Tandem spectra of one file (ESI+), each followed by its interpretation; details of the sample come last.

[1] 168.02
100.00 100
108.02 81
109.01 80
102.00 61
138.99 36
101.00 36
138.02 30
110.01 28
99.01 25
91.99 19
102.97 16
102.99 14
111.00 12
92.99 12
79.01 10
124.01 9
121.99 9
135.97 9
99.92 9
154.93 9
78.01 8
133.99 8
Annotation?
Probably not a sample metabolite as such: magnesium adduct ion, MgC5H8N2OS+. (p = 0.67). Observed at 1.5 min.

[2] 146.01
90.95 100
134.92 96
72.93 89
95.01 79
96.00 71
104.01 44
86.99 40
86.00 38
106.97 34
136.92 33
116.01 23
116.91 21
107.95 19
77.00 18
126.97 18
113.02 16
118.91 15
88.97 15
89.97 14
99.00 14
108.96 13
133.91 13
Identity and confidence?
Reads as inorganic or metal-containing ion. This scan alone may not settle the call. (p = 0.75). Observed at 1.5 min.

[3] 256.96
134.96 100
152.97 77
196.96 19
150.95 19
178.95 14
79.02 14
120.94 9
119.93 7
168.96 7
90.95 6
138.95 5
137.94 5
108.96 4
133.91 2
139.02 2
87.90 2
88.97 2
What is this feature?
Reads as inorganic or metal-containing ion. (p = 0.80). Observed at 1.6 min.

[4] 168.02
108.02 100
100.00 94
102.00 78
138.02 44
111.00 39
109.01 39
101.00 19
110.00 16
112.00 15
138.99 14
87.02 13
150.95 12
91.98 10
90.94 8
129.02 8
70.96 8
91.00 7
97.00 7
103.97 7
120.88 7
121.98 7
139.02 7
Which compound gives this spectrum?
Probably not a sample metabolite as such: magnesium adduct ion, MgC5H8N2OS+. (p = 0.67). Observed at 1.7 min.

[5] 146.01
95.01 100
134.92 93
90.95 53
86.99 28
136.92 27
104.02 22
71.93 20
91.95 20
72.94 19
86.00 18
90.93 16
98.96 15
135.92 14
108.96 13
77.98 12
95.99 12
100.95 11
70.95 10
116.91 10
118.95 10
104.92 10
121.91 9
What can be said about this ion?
Reads as inorganic or metal-containing ion. This scan alone may not settle the call. (p = 0.76). Observed at 1.8 min.

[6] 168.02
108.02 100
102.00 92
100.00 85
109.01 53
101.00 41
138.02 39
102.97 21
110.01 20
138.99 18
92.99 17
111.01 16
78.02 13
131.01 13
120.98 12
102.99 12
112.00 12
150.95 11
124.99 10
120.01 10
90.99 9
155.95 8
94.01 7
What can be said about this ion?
Probably not a sample metabolite as such: magnesium adduct ion, MgC5H8N2OS+. (p = 0.67). Observed at 1.9 min.

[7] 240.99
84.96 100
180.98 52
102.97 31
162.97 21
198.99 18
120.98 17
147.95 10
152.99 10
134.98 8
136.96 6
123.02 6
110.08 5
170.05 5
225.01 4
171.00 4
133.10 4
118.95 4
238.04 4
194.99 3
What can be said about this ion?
Reads as inorganic or metal-containing ion. (p = 0.80). Observed at 1.9 min.

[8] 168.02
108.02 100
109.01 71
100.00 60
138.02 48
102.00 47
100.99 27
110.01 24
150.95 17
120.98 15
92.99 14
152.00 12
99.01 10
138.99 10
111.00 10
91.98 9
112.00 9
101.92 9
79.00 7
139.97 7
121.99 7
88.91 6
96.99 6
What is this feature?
Probably not a sample metabolite as such: magnesium adduct ion, MgC5H8N2OS+. (p = 0.67). Observed at 2.0 min.

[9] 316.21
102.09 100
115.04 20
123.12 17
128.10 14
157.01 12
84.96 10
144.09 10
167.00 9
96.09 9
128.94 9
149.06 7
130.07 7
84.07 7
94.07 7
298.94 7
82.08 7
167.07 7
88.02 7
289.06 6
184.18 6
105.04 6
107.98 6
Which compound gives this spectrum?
Tentative composition C16H30NO5+. This scan alone may not settle the call. (p = 0.70). Observed at 2.0 min.
Ranked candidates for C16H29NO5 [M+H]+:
  COC(=O)CCC(=O)OCCN1C(C)(C)CC(O)CC1(C)C (25%)
  C=C(CC(=O)OC)OOCCN1C(C)(C)CC(O)CC1(C)C (11%)
  other (64%)

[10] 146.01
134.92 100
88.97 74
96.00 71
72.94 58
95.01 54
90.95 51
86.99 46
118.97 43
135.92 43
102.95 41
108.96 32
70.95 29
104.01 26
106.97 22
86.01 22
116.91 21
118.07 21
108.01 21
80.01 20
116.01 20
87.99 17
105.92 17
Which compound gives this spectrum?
Reads as inorganic or metal-containing ion. This scan alone may not settle the call. (p = 0.77). Observed at 2.1 min.

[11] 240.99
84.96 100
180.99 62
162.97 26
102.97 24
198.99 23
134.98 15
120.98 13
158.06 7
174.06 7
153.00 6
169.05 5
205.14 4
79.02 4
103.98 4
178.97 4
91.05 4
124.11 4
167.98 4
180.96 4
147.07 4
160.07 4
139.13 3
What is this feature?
Reads as inorganic or metal-containing ion. This scan alone may not settle the call. (p = 0.68). Observed at 2.2 min.

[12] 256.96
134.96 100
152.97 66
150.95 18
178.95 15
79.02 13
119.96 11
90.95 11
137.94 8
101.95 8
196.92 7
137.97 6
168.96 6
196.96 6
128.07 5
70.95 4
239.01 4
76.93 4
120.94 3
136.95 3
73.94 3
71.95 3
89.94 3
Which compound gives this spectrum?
Reads as inorganic or metal-containing ion. (p = 0.80). Observed at 2.3 min.

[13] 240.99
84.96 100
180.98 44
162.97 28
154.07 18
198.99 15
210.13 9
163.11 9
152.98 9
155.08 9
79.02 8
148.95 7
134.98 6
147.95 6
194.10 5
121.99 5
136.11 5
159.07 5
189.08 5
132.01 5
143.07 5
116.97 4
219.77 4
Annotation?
Reads as inorganic or metal-containing ion. This scan alone may not settle the call. (p = 0.73). Observed at 2.4 min.

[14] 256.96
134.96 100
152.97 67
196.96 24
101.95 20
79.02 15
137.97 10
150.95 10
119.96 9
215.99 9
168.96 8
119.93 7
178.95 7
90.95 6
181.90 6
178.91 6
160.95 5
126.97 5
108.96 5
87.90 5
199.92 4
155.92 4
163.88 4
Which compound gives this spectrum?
Reads as inorganic or metal-containing ion. (p = 0.80). Observed at 2.4 min.

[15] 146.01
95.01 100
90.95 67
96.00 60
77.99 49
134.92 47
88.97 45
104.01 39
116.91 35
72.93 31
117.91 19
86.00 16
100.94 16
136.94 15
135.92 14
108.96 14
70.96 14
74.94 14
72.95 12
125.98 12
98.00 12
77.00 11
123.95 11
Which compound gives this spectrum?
Reads as inorganic or metal-containing ion. This scan alone may not settle the call. (p = 0.63). Observed at 2.4 min.

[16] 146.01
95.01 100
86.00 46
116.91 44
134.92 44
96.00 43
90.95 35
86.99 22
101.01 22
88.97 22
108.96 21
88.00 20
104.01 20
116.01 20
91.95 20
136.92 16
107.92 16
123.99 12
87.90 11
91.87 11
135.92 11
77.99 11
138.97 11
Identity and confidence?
Reads as inorganic or metal-containing ion. This scan alone may not settle the call. (p = 0.72). Observed at 2.8 min.

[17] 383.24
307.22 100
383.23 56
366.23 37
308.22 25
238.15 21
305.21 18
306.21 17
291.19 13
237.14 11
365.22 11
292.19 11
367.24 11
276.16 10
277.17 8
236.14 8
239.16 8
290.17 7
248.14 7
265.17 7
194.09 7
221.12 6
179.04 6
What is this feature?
C23H31N2O3+; most likely C23H30N2O3 as [M+H]+. No structure assigned. This scan alone may not settle the call. (p = 0.91). Observed at 2.9 min.

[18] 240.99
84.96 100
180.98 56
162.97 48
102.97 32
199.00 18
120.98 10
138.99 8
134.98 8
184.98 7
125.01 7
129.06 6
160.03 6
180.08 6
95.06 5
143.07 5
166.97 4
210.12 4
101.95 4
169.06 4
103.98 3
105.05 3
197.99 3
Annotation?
Reads as inorganic or metal-containing ion. (p = 0.80). Observed at 2.9 min.

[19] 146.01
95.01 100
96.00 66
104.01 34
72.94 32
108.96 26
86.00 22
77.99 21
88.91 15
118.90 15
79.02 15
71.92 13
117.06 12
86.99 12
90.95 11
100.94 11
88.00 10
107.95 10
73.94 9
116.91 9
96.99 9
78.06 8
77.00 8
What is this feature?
Reads as inorganic or metal-containing ion. This scan alone may not settle the call. (p = 0.68). Observed at 3.0 min.

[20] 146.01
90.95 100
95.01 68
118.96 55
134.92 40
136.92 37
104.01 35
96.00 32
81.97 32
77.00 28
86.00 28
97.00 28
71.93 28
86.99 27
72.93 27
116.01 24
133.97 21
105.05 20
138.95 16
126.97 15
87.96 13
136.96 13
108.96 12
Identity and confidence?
Reads as inorganic or metal-containing ion. This scan alone may not settle the call. (p = 0.66). Observed at 3.0 min.

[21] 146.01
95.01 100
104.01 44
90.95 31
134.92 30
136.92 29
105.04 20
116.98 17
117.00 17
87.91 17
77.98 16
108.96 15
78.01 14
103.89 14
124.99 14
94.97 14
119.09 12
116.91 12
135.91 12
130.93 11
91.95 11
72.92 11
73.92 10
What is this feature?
Reads as inorganic or metal-containing ion. This scan alone may not settle the call. (p = 0.71). Observed at 3.1 min.

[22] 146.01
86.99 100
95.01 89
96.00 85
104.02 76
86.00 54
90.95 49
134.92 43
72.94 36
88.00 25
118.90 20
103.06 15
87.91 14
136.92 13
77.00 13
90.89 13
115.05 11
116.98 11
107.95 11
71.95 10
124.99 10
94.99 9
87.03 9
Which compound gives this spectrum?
Reads as inorganic or metal-containing ion. This scan alone may not settle the call. (p = 0.74). Observed at 3.1 min.

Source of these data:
Acquired on: Maxis II HD Bruker q-TOF
Sample: run type: standard
Title: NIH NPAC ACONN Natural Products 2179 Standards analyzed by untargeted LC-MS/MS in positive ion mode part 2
